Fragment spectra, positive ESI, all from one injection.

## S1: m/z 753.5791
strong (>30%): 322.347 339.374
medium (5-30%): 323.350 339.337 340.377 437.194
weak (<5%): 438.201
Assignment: Tentative formulas, best first: C46H77N2O6+, score 0.12. It comes off at 291 s.

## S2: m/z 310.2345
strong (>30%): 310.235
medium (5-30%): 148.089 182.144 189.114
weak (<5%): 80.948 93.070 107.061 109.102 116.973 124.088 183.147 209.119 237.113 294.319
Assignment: Fragments with one fitting formula: 109.102 C8H13+, 93.070 C7H9+. It comes off at 290 s.

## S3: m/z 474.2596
strong (>30%): 120.966 164.008 [C2H8NNaO4P+] 311.258 [C19H35O3+ (C2H7NNaO4P lost)] 431.217 [C19H37NaO7P+ (C2H5N lost)] 474.259 [precursor]
medium (5-30%): 81.070 [C6H9+] 83.086 [C6H11+] 95.086 [C7H11+] 97.101 [C7H13+] 121.101 [C9H13+] 135.117 [C10H15+] 312.261 333.240 [C19H34NaO3+ (C2H8NO4P lost)] 432.221
Assignment: Composition C21H42NNaO7P+; not identified further. Class: Glycerophospholipids. Estimated probability 0.99. It comes off at 293 s.

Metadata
Source: Zea mays with Bacillus subtilis
MS platform: Q-Exactive
Preparation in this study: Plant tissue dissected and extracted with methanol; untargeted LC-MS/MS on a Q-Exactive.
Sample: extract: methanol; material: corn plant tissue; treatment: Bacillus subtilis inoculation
Title: Corn-Bacillus Interaction V
Tags: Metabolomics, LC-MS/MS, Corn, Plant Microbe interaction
